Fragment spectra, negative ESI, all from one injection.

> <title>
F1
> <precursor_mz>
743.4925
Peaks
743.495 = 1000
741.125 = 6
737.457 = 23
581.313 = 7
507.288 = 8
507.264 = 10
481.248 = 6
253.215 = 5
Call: Tentative composition C40H72O10P-. A better scan would help confirm this. Elutes at 1.2 min. Energy setting: 30.

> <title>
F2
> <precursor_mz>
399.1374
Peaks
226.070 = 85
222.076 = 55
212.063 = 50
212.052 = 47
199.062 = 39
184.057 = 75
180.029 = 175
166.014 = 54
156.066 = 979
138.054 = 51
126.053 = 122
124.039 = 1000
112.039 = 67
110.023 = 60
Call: Probably not a sample metabolite as such: magnesium adduct ion, MgC16H25NO9-. Confidence 0.58. Elutes at 1.3 min. Energy setting: 30.

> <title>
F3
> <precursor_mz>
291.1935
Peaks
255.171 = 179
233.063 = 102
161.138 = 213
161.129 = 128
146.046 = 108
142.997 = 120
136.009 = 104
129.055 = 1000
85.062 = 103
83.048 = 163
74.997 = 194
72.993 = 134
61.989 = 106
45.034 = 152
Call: The ion is C18H27O3-. A better scan would help confirm this. Elutes at 1.3 min. Energy setting: 30.

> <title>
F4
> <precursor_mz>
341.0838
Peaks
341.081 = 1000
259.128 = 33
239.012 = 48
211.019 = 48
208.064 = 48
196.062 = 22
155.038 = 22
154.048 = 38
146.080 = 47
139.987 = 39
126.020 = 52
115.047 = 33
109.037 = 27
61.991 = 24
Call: The ion is C11H21N2O6S2-. Class: Carboxylic acids and derivatives. A better scan would help confirm this. Confidence 0.96. Elutes at 1.3 min. Energy setting: 30.
Peak assignments: 126.020 = C5H4NO3- | 146.080 = C6H12NO3- (C5H9NO3S2 lost) | 155.038 = C4H11O4S- (C7H10N2O2S lost) | 208.064 = C7H14NO4S- (C4H7NO2S lost) | 259.128 = C11H19N2O5- (H2OS2 lost) | 341.081 = precursor

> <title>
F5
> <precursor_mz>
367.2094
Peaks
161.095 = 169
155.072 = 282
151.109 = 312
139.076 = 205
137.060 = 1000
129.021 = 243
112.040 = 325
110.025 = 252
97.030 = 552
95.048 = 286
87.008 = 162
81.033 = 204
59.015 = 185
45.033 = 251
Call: Likely formula C20H32O6 ([M-H]-, ion C20H31O6-). A better scan would help confirm this. Confidence 0.86. Elutes at 1.2 min. Energy setting: 30.
Peak assignments: 45.033 = C2H5O- | 59.015 = C2H3O2- | 81.033 = C5H5O- | 87.008 = C3H3O3- | 95.048 = C6H7O- | 97.030 = C5H5O2- | 129.021 = C5H5O4- | 137.060 = C8H9O2- | 139.076 = C8H11O2- | 155.072 = C8H11O3- | 161.095 = C11H13O-

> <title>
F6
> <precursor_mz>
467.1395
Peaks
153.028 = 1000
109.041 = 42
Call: Formula candidates: C19H23N4O10- (100% of fragment height). Elutes at 1.2 min. Energy setting: 30.

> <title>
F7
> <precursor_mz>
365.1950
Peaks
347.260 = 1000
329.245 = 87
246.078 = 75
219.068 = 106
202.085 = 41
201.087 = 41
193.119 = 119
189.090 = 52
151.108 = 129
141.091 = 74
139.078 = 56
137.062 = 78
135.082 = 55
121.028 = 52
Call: Tentative composition C20H29O6-. This ion alone may not settle the call. Some main peaks are unassigned, so the spectrum may be mixed. The spectrum may be mixed. Elutes at 1.2 min. Energy setting: 30.

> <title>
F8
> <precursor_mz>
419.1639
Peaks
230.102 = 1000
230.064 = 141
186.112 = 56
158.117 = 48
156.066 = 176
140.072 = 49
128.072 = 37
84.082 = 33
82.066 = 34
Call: Tentative composition C20H28NaO8-. This ion alone may not settle the call. Some main peaks are unassigned, so the spectrum may be mixed. Elutes at 1.3 min. Energy setting: 30.

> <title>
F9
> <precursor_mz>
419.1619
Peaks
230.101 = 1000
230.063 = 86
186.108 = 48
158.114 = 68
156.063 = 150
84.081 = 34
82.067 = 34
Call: Formula candidates: C21H27N2O5S- (94% of fragment height). Elutes at 1.2 min. Energy setting: 30.

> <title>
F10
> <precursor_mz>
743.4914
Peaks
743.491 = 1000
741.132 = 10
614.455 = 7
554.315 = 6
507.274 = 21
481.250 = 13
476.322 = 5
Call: Likely formula C40H73O10P ([M-H]-, ion C40H72O10P-). Class: Glycerophospholipids. A better scan would help confirm this. Confidence 0.86. Elutes at 1.3 min. Energy setting: 30.
Peak assignments: 507.274 = C24H44O9P- | 743.491 = precursor

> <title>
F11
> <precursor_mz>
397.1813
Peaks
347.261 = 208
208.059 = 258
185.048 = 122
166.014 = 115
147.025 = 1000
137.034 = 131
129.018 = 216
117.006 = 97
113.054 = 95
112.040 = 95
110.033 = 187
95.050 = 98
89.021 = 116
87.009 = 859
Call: Tentative composition C20H29O8-. A better scan would help confirm this. Confidence 0.80. The spectrum may be mixed. Elutes at 1.3 min. Energy setting: 30.
Peak assignments: 87.009 = C3H3O3- | 95.050 = C6H7O- | 129.018 = C5H5O4-

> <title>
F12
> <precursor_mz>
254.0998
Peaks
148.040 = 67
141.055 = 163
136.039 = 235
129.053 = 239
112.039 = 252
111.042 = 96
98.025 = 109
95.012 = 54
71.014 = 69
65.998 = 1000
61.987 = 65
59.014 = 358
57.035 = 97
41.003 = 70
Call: Likely formula C12H17NO5 ([M-H]-, ion C12H16NO5-). Confidence 0.75. Elutes at 1.2 min. Energy setting: 30.
Peak assignments: 41.003 = C2HO- | 57.035 = C3H5O- (C9H11NO4 lost) | 59.014 = C2H3O2- (C10H13NO3 lost) | 65.998 = C3NO- (C9H16O4 lost) | 71.014 = C3H3O2- (C9H13NO3 lost) | 98.025 = C4H4NO2- (C8H12O3 lost) | 112.039 = C5H6NO2- (C7H10O3 lost) | 136.039 = C7H6NO2- (C5H10O3 lost) | 141.055 = C7H9O3- (C5H7NO2 lost) | 148.040 = C8H6NO2- (C4H10O3 lost)

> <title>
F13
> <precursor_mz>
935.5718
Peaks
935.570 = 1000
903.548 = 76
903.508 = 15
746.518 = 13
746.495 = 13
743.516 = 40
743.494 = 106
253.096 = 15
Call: The ion is C48H89O13P2-. A better scan would help confirm this. Elutes at 1.2 min. Energy setting: 30.

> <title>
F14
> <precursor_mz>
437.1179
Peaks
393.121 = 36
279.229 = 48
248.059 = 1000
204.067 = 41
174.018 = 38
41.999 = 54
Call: Formula candidates: C19H21N2O10- (79% of fragment height). Elutes at 1.3 min. Energy setting: 30.

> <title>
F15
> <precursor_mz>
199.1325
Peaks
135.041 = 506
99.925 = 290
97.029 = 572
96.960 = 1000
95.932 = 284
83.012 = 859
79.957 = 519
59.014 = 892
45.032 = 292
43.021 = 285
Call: Tentative composition C11H19O3-. A better scan would help confirm this. Some main peaks are unassigned, so the spectrum may be mixed. Elutes at 1.2 min. Energy setting: 30.

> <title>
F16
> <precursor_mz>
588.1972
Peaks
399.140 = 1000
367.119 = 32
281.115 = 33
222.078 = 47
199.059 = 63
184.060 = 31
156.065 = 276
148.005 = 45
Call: Formula candidates: C29H35NO10P- (100% of fragment height). Elutes at 1.3 min. Energy setting: 30.

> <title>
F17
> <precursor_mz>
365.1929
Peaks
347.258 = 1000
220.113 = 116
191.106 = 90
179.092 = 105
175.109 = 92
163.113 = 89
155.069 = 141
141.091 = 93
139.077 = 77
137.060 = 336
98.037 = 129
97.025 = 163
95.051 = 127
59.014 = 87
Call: Fragments with one fitting formula: 59.014 C2H3O2-. Elutes at 1.3 min. Energy setting: 30.

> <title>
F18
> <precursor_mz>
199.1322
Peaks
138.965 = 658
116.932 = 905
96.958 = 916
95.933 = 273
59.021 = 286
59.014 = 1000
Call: Tentative composition C11H19O3-. A better scan would help confirm this. Some main peaks are unassigned, so the spectrum may be mixed. Elutes at 1.2 min. Energy setting: 30.

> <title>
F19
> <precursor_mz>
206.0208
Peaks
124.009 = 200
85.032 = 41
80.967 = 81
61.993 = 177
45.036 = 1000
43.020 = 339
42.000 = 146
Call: Formula candidates: C6H9NO5P- (85% of fragment height); C7H9ClNO4- (85% of fragment height). The first would be C6H10NO5P as [M-H]-. Assuming C6H9NO5P-: main product ions: 45.036 C2H5O-, 43.020 C2H3O-, 42.000 CNO-. Elutes at 1.2 min. Energy setting: 30.

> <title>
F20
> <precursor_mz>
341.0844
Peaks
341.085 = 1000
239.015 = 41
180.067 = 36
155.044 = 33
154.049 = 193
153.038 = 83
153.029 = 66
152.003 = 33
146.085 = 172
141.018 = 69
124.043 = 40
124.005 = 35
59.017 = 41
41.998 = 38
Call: Likely formula C11H22N2O6S2 ([M-H]-, ion C11H21N2O6S2-). Class: Carboxylic acids and derivatives. A better scan would help confirm this. Confidence 0.91. Elutes at 1.3 min. Energy setting: 30.
Chance of each structure for C11H22N2O6S2 [M-H]-: CC(C)(CO)C(O)C(=O)NCCC(=O)NCCS(=O)(=O)S (in silico) (11%) | none of these (89%)
Peak assignments: 41.998 = CNO- | 124.043 = C3H10NO2S- | 141.018 = C6H5O4- | 152.003 = C3H6NO4S- (C8H15NO2S lost) | 153.038 = C8H9OS- (C3H12N2O5S lost) | 154.049 = C7H8NO3- (C4H13NO3S2 lost) | 180.067 = C9H10NO3- (C2H11NO3S2 lost) | 239.015 = C6H11N2O4S2- (C5H10O2 lost) | 341.085 = precursor

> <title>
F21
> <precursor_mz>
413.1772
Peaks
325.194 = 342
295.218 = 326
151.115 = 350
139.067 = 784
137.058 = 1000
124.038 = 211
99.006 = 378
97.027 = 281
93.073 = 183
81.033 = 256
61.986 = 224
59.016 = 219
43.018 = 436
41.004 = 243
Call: Fragments with one fitting formula: 43.018 C2H3O-, 41.004 C2HO-. Elutes at 1.2 min. Energy setting: 30.

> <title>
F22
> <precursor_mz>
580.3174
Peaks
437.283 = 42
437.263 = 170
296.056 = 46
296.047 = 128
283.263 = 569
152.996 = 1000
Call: Tentative composition C27H51NO10P-. Confidence 0.54. Elutes at 1.3 min. Energy setting: 30.
Chance of each structure for C27H52NO10P [M-H]-: CCCCCCCCCCCCCCCCCC(=O)OCC(O)COP(=O)(O)OCC(NC(=O)CC)C(=O)O (7%) | CCCCCCCCCCCCCCCCCC(=O)OCC(O)COP(=O)(O)OCCNC(=O)CCC(=O)O (in silico) (3%) | none of these (90%)
Peak assignments: 152.996 = C3H6O5P- | 283.263 = C18H35O2- | 437.283 = C25H42O4P- (C2H9NO6 lost)

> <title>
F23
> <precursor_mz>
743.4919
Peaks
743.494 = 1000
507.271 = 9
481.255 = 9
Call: Likely formula C40H73O10P ([M-H]-, ion C40H72O10P-). Class: Glycerophospholipids. A better scan would help confirm this. Confidence 0.88. Elutes at 1.2 min. Energy setting: 30.
Peak assignments: 481.255 = C22H42O9P- | 507.271 = C24H44O9P- | 743.494 = precursor

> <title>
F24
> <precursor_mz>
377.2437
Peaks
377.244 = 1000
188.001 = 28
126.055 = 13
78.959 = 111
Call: Likely formula C19H39O5P ([M-H]-, ion C19H38O5P-). A better scan would help confirm this. Confidence 0.91. Elutes at 1.2 min. Energy setting: 30.
Chance of each structure for C19H39O5P [M-H]-: CCCCCCCCCCCCCCCCOCC1COP(=O)(O)O1 (11%) | none of these (89%)
Peak assignments: 78.959 = O3P- | 377.244 = precursor

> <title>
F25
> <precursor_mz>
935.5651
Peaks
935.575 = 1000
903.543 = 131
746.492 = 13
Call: Tentative composition C48H89O13P2-. A better scan would help confirm this. Confidence 0.88. Elutes at 1.3 min. Energy setting: 30.
Chance of each structure for C48H90O13P2 [M-H]-: CCCCCC=CCC=CCC=CCCCCC(=O)OCC(COP(=O)(O)OCC(O)COP(=O)(O)O)OC(=O)CCCCCCCCCCCCCCCCCCCCCCC (18%) | CCCCCC=CCC=CCC=CCCCCC(=O)OC(COC(=O)CCCCCCCCCCCCCCCCCCCCCCC)COP(=O)(O)OCC(O)COP(=O)(O)O (5%) | CCCCCC=CCC=CCC=CCCCCCCCCC(=O)OCC(COP(=O)(O)OCC(O)COP(=O)(O)O)OC(=O)CCCCCCCCCCCCCCCCCCC (3%) | none of these (74%)
Peak assignments: 903.543 = C47H85O12P2- (CH4O lost) | 935.575 = precursor

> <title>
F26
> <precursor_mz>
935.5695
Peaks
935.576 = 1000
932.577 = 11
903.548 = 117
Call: Tentative composition C48H89O13P2-. A better scan would help confirm this. Confidence 0.90. Elutes at 1.3 min. Energy setting: 30.
Chance of each structure for C48H90O13P2 [M-H]-: CCCCCC=CCC=CCC=CCCCCC(=O)OCC(COP(=O)(O)OCC(O)COP(=O)(O)O)OC(=O)CCCCCCCCCCCCCCCCCCCCCCC (18%) | CCCCCC=CCC=CCC=CCCCCC(=O)OC(COC(=O)CCCCCCCCCCCCCCCCCCCCCCC)COP(=O)(O)OCC(O)COP(=O)(O)O (5%) | CCCCCC=CCC=CCC=CCCCCCCCCC(=O)OCC(COP(=O)(O)OCC(O)COP(=O)(O)O)OC(=O)CCCCCCCCCCCCCCCCCCC (3%) | none of these (74%)
Peak assignments: 903.548 = C47H85O12P2- (CH4O lost) | 935.576 = precursor

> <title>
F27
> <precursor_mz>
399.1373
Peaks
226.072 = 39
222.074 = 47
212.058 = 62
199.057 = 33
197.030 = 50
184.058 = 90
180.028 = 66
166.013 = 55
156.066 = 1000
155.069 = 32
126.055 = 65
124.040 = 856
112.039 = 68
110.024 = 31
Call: Probably not a sample metabolite as such: magnesium adduct ion, MgC16H25NO9-. Confidence 0.58. Elutes at 1.3 min. Energy setting: 30.

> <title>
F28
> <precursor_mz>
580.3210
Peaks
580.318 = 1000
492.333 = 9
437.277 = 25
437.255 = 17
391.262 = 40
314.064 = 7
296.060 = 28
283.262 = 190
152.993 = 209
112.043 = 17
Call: Tentative composition C27H51NO10P-. Confidence 0.54. Elutes at 1.2 min. Energy setting: 30.
Chance of each structure for C27H52NO10P [M-H]-: CCCCCCCCCCCCCCCCCC(=O)OCC(O)COP(=O)(O)OCC(NC(=O)CC)C(=O)O (7%) | CCCCCCCCCCCCCCCCCC(=O)OCC(O)COP(=O)(O)OCCNC(=O)CCC(=O)O (in silico) (3%) | none of these (90%)
Peak assignments: 283.262 = C18H35O2- | 391.262 = C20H40O5P- (C7H11NO5 lost) | 437.255 = C24H37O7- (C3H14NO3P lost) | 580.318 = precursor

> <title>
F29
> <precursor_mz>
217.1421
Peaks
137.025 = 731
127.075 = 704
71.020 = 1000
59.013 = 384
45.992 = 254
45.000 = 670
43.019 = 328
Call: Tentative composition C11H21O4-. A better scan would help confirm this. Some main peaks are unassigned, so the spectrum may be mixed. The spectrum may be mixed. Elutes at 1.2 min. Energy setting: 30.

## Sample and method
MS platform: ABI Sciex 6600 TripleTOF
Method: HILIC, negative mode
Run type: pooled QC
Run details: material: Holobiont; sample source: holobiont; chromatography: HILIC; ACQUITY UPLC BEH Amide (100 x 2.1mm,1.7um)
Data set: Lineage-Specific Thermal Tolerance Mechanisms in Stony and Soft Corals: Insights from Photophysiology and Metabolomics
